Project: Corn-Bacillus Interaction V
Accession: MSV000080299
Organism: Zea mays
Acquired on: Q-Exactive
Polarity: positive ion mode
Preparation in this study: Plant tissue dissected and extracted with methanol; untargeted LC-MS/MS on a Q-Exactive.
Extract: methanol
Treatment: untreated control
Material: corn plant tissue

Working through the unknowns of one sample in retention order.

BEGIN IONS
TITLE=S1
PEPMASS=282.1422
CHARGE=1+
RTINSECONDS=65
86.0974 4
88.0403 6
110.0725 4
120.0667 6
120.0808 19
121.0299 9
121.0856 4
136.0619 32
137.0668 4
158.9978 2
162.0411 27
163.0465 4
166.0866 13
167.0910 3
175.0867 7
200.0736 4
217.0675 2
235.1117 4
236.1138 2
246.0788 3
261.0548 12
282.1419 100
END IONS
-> Small ions: 88.0403 C3H6NO2+, 86.0974 C5H12N+.

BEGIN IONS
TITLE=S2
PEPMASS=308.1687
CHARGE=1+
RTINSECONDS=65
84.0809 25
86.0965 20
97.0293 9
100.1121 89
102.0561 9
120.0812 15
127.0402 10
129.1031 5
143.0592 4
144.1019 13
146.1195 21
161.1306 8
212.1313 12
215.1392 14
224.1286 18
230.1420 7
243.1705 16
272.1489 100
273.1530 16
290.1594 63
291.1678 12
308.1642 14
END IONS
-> Ion formula probably C13H26NO7+. (p = 0.56).
Assigned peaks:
  290.1594 C13H24NO6+ loss of H2O
  272.1489 C13H22NO5+ loss of 2 H2O
  224.1286 C12H18NO3+ loss of CH8O4
  144.1019 C7H14NO2+ loss of C6H12O5
  120.0812 C8H10N+ loss of C5H16O7
  102.0561 C4H8NO2+
  100.1121 C6H14N+
  97.0293 C5H5O2+
  86.0965 C5H12N+
  84.0809 C5H10N+

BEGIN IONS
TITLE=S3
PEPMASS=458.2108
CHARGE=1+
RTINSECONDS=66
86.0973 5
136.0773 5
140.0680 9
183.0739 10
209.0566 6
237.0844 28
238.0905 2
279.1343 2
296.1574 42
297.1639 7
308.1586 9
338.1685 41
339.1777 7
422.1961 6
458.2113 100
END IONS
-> C18H33N3NaO9+; most likely C18H33N3O9 as [M+Na]+. No structure assigned. Another ion of the same compound would help confirm this. (p = 0.70).
Assigned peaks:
  458.2113 precursor
  338.1685 C14H25N3NaO5+ loss of C4H8O4
  297.1639 C11H25N2O7+ loss of C7H8NNaO2
  296.1574 C12H23N3NaO4+ loss of C6H10O5
  237.0844 C9H14N2NaO4+
  183.0739 C6H12N2NaO3+
  140.0680 C5H11NNaO2+
  86.0973 C5H12N+

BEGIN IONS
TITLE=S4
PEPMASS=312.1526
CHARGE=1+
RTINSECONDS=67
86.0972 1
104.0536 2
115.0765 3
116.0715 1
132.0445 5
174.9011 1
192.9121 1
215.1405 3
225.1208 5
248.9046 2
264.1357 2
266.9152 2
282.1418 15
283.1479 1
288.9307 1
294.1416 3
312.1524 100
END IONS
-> C12H23N3NaO5+; most likely C12H23N3O5 as [M+Na]+. No structure assigned. (p = 0.81).
Assigned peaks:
  312.1524 precursor
  294.1416 C12H21N3NaO4+ loss of H2O
  282.1418 C11H21N3NaO4+ loss of CH2O
  225.1208 C9H18N2NaO3+ loss of C3H5NO2
  215.1405 C10H19N2O3+ loss of C2H4NNaO2
  132.0445 C8H6NO+ loss of C4H17N2NaO4
  116.0715 C5H10NO2+ loss of C7H13N2NaO3
  115.0765 C6H11O2+ loss of C6H12N3NaO3
  86.0972 C5H12N+

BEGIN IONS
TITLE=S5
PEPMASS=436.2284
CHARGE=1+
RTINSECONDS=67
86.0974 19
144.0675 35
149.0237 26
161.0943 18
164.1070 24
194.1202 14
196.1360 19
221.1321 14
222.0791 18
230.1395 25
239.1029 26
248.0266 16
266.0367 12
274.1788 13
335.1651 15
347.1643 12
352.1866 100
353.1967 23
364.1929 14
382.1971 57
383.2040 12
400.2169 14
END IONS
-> C18H34N3O9+; most likely C18H33N3O9 as [M+H]+. No structure assigned. A better scan would help confirm this. (p = 0.72).
Assigned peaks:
  383.2040 C15H31N2O9+ loss of C3H3N
  382.1971 C18H28N3O6+ loss of 3 H2O
  353.1967 C17H27N3O5+•
  352.1866 C17H26N3O5+ loss of CH8O4
  274.1788 C17H24NO2+ loss of CH10N2O7
  266.0367 C7H10N2O9+•
  248.0266 C7H8N2O8+•
  239.1029 C11H15N2O4+ loss of C7H19NO5
  230.1395 C11H20NO4+
  222.0791 C14H10N2O+•
  221.1321 C17H17+
  164.1070 C10H14NO+
  161.0943 C9H11N3+•
  149.0237 C8H5O3+
  144.0675 C9H8N2+•
  86.0974 C5H12N+

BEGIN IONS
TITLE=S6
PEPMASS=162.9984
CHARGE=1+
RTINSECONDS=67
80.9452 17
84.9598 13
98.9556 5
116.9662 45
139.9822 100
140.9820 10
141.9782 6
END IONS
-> Likely inorganic or metal-containing ion. (p = 0.80)

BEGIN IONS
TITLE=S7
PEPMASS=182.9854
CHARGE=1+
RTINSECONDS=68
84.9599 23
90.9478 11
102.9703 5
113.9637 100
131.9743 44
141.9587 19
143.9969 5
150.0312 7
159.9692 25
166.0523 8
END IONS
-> Likely inorganic or metal-containing ion. (p = 0.80)

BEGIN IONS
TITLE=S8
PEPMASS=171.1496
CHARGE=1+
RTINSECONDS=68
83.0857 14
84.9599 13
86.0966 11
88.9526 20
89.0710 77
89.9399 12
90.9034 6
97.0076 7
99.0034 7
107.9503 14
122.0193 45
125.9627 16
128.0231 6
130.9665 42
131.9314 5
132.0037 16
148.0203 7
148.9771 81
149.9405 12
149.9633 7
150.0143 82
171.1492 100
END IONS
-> Ion formula probably C9H19N2O+. A better scan would help confirm this. Some main peaks are unassigned, so the spectrum may be mixed.

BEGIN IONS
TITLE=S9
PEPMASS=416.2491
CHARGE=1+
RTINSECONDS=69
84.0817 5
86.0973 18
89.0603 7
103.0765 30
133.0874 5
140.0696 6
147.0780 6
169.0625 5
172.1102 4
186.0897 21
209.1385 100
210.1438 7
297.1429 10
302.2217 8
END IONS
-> Ion formula probably C17H38NO10+. The call may need more than this one scan. (p = 0.69).
Assigned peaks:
  209.1385 C9H21O5+
  103.0765 C5H11O2+
  89.0603 C4H9O2+
Chance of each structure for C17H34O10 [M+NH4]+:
  COC(=O)COCCOCCOCCOCCOCCOCCOCCO: 0.27
  O=C(O)CCOCCOCCOCCOCCOCCOCCOCCO: 0.03
  something else: 0.70

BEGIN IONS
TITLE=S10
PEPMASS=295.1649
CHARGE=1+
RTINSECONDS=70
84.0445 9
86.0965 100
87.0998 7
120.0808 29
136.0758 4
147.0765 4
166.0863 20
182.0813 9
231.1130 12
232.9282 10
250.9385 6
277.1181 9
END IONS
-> Tentatively H-Leu-Tyr-OH, CC(C)CC(N)C(=O)NC(Cc1ccc(O)cc1)C(=O)O or a related isomer (C15H22N2O4, [M+H]+). (p = 0.54).
Assigned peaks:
  231.1130 C13H15N2O2+ loss of C2H8O2
  182.0813 C9H12NO3+ loss of C6H11NO
  166.0863 C9H12NO2+ loss of C6H11NO2
  147.0765 C5H11N2O3+ loss of C10H12O
  136.0758 C8H10NO+ loss of C7H13NO3
  120.0808 C8H10N+ loss of C7H13NO4
  86.0965 C5H12N+
  84.0445 C4H6NO+
Chance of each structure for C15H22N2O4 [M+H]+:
  H-Leu-Tyr-OH, CC(C)CC(N)C(=O)NC(Cc1ccc(O)cc1)C(=O)O: 0.54
  Ile-Tyr, CCC(C)C(N)C(=O)NC(Cc1ccc(O)cc1)C(=O)O: 0.11
  something else: 0.35

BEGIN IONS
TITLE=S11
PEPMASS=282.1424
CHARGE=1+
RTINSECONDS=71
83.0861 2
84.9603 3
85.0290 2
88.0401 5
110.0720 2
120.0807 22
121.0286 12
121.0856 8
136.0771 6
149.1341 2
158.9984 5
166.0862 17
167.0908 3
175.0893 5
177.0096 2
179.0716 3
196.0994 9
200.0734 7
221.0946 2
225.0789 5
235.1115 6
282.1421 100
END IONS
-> Small ions: 88.0401 C3H6NO2+, 85.0290 C4H5O2+, 83.0861 C6H11+.

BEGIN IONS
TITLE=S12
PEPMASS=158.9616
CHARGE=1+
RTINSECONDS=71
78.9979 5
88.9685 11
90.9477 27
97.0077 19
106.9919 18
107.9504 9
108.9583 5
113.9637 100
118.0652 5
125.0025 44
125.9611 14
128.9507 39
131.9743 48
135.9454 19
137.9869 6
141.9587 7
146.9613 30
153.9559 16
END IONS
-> Likely inorganic or metal-containing ion. (p = 0.80)

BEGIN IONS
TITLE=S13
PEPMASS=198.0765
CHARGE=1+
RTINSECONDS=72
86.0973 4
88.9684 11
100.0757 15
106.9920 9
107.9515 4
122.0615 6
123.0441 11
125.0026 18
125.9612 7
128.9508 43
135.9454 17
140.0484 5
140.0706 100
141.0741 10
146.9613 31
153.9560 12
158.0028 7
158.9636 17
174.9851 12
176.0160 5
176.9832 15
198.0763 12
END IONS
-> Ion formula probably C9H12NO4+. A better scan would help confirm this. Some main peaks are unassigned, so the spectrum may be mixed.

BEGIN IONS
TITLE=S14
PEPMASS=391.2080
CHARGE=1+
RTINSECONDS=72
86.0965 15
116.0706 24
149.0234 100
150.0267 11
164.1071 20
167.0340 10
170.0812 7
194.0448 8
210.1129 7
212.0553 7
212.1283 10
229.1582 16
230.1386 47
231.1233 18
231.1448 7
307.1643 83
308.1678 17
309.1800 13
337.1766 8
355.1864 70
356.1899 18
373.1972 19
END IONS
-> Losses from the precursor: H2O to 373.1972, 2 H2O to 355.1864. Small ions: 116.0706 C5H10NO2+, 86.0965 C5H12N+. Commonly read as 86.0965 (leucine or isoleucine immonium), though other structures fit.

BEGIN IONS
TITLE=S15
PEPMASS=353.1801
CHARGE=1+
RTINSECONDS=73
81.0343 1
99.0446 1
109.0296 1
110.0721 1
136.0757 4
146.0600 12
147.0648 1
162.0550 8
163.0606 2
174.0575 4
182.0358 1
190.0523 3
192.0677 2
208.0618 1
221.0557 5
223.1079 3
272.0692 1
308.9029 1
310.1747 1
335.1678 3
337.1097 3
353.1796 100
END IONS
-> C14H26N4NaO5+; most likely C14H26N4O5 as [M+Na]+. No structure assigned. Another ion of the same compound would help confirm this. (p = 0.75).
Assigned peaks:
  353.1796 precursor
  335.1678 C14H24N4NaO4+ loss of H2O
  310.1747 C13H25N3NaO4+ loss of HNCO
  223.1079 C11H15N2O3+ loss of C3H11N2NaO2
  192.0677 C13H8N2+•
  162.0550 C9H8NO2+ loss of C5H18N3NaO3
  146.0600 C9H8NO+
  136.0757 C8H10NO+
  110.0721 C5H8N3+
  109.0296 C6H5O2+
  99.0446 C5H7O2+
  81.0343 C5H5O+
